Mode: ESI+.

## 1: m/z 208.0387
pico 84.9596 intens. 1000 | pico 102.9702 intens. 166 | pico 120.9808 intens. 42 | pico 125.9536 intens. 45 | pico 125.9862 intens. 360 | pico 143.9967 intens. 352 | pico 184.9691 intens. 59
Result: Reads as calcium adduct ion (CaC7H10N3O2+). Retention time: 245 s.

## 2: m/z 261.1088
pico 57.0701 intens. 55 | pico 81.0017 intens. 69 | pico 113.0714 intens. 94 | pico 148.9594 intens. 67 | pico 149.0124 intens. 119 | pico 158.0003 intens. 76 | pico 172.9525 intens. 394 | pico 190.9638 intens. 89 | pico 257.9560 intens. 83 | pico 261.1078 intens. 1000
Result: Small ions: 113.0714 C5H9N2O+, 57.0701 C4H9+. Retention time: 249 s.

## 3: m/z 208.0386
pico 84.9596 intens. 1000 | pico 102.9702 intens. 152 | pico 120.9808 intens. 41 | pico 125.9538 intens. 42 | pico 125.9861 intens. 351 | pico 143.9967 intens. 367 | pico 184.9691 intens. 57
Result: Reads as calcium adduct ion (CaC7H10N3O2+). Retention time: 251 s.

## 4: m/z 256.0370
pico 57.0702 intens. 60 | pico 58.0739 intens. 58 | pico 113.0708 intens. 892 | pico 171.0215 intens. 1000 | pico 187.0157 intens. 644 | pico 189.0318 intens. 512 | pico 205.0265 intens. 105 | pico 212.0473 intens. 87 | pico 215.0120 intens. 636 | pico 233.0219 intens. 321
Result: Small ions: 113.0708 C5H9N2O+. Retention time: 252 s.

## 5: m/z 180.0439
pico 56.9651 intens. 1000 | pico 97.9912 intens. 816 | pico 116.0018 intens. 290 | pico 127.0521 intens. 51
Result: Reads as calcium adduct ion (CaC6H10N3O+). Retention time: 244 s.

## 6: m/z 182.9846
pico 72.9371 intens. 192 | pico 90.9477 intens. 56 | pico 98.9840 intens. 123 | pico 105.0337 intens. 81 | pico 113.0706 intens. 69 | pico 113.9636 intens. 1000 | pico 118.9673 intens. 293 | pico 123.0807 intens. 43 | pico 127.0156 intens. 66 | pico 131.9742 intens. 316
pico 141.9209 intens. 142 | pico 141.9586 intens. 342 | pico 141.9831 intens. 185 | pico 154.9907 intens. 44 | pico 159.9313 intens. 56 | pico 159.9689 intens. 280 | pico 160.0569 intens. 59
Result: Reads as inorganic or metal-containing ion. Retention time: 250 s.

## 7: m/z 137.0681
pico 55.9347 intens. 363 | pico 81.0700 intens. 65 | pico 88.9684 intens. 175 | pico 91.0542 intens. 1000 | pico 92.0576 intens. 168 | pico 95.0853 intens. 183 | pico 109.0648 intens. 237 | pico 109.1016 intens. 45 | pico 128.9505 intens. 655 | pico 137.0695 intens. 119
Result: Not annotated. Retention time: 245 s.

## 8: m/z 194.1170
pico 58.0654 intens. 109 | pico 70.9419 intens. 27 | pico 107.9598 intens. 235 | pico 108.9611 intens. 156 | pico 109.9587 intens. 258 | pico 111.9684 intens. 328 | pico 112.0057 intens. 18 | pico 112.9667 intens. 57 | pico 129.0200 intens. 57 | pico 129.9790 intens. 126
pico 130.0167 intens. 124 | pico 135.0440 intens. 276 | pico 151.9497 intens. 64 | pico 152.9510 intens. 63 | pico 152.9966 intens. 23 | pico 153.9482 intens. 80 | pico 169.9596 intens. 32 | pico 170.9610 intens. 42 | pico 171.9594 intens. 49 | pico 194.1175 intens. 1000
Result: Best ion formula, uncertain: C11H16NO2+. Retention time: 249 s.

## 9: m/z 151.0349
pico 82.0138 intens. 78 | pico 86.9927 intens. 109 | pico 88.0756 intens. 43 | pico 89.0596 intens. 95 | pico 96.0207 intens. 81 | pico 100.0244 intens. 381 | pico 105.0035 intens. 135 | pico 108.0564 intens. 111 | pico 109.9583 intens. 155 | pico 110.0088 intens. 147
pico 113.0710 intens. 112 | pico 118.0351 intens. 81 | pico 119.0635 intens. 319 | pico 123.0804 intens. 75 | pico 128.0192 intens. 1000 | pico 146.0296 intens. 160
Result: Reads as magnesium adduct ion (MgC5H7N2O2+). This scan alone may not settle the call. Retention time: 248 s.

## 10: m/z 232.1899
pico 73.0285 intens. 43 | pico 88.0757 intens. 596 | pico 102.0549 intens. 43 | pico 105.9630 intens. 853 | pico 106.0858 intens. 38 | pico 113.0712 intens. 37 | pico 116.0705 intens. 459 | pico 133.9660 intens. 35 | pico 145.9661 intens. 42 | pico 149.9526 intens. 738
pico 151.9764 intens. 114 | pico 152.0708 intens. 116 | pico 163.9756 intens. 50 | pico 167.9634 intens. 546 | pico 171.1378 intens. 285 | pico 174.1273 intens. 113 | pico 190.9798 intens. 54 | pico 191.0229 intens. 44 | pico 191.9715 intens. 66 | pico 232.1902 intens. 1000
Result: Ion C12H26NO3+, likely [M+H]+ of C12H25NO3; structure open. Some main peaks are unassigned, so the spectrum may be mixed. Retention time: 250 s.

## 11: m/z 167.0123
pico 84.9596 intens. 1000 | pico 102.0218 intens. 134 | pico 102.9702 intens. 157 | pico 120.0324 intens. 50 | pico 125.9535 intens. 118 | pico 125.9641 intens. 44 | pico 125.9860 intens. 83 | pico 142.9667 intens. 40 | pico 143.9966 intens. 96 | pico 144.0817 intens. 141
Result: Reads as calcium adduct ion (CaC5H7N2O2+). Retention time: 247 s.

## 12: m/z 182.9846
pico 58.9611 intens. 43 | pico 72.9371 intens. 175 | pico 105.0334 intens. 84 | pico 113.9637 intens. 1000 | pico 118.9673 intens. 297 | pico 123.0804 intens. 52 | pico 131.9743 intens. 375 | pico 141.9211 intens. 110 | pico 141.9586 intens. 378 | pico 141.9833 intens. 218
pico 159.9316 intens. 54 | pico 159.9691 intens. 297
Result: Reads as inorganic or metal-containing ion. Retention time: 244 s.

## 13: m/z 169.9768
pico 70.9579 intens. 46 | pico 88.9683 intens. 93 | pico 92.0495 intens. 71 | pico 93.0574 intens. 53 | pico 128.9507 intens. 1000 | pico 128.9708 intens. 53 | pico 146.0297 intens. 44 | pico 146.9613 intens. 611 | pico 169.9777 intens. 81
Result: Reads as inorganic or metal-containing ion. Retention time: 247 s.

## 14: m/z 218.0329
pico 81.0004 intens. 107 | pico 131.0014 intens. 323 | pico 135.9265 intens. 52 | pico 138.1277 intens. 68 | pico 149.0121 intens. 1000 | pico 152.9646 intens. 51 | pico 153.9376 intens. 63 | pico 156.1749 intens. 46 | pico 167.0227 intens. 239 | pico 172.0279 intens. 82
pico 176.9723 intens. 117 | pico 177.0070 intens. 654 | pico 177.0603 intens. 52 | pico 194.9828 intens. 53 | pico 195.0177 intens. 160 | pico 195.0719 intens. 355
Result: Reads as metal adduct ion. This scan alone may not settle the call. Retention time: 252 s.

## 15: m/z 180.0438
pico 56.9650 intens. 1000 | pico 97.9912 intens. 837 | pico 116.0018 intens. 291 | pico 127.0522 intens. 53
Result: Reads as calcium adduct ion (CaC6H10N3O+). Retention time: 250 s.

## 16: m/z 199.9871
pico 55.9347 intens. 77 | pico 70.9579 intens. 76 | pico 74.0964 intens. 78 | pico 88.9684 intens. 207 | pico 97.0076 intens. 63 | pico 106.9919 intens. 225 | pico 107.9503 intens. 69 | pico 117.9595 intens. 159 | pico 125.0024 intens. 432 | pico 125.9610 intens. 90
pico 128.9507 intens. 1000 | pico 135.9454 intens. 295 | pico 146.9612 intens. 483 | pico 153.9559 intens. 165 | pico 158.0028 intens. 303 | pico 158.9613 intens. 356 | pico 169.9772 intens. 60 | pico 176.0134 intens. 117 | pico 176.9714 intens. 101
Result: Reads as iron adduct ion (FeC5H8N2O3+). Retention time: 249 s.

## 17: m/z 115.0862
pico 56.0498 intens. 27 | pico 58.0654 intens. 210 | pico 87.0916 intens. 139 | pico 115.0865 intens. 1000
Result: Tentatively 1,3-Dimethyl-2-imidazolidinone, CN1CCN(C)C1=O (C5H10N2O, [M+H]+). Retention time: 249 s.
Possible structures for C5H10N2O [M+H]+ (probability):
0.68 1,3-Dimethyl-2-imidazolidinone, CN1CCN(C)C1=O
0.07 1-methylpiperazin-2-one, CN1CCNCC1=O
0.25 none of these
Peak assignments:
56.0498 = C3H6N+
58.0654 = C3H8N+
87.0916 = C4H11N2+
115.0865 = precursor

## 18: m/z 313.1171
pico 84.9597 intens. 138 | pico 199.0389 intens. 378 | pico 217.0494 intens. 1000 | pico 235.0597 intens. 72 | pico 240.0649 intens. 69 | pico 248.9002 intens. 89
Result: Tentative formulas, best first: C17H17N2O4+ (score 0.80, explains 49%). If right, neutral C17H16N2O4, [M+H]+. Under C17H17N2O4+: fragments: 240.0649 C14H10NO3+, 217.0494 C12H9O4+, 199.0389 C12H7O3+. Retention time: 246 s.

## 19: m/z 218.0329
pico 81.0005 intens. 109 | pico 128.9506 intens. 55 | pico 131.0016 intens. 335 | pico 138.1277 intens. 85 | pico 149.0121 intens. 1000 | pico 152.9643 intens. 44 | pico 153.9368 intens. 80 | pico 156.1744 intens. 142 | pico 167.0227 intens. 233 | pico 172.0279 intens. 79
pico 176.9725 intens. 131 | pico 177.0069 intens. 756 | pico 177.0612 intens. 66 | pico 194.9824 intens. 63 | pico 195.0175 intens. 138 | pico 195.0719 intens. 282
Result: Reads as metal adduct ion. This scan alone may not settle the call. Retention time: 246 s.

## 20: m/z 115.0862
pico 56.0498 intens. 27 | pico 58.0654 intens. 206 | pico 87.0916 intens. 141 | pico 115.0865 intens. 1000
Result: Tentatively 1,3-Dimethyl-2-imidazolidinone, CN1CCN(C)C1=O (C5H10N2O, [M+H]+). Retention time: 244 s.
Possible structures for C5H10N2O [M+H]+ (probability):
0.68 1,3-Dimethyl-2-imidazolidinone, CN1CCN(C)C1=O
0.07 1-methylpiperazin-2-one, CN1CCNCC1=O
0.25 none of these
Peak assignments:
56.0498 = C3H6N+
58.0654 = C3H8N+
87.0916 = C4H11N2+
115.0865 = precursor

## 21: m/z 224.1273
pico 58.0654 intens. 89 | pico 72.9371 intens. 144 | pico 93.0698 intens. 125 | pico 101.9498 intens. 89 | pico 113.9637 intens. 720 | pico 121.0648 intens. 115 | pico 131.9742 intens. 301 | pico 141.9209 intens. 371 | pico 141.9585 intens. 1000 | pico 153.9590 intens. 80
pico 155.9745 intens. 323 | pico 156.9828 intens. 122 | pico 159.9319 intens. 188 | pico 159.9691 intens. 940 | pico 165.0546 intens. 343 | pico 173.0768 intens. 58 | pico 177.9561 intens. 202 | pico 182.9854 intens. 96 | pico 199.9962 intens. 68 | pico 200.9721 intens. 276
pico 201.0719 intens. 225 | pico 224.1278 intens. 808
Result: The ion is C12H18NO3+. This scan alone may not settle the call. Some main peaks are unassigned, so the spectrum may be mixed. Retention time: 246 s.

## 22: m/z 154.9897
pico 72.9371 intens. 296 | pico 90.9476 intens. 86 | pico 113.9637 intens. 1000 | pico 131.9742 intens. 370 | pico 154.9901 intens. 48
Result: Reads as inorganic or metal-containing ion. Retention time: 247 s.

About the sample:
MS platform: Q Exactive
This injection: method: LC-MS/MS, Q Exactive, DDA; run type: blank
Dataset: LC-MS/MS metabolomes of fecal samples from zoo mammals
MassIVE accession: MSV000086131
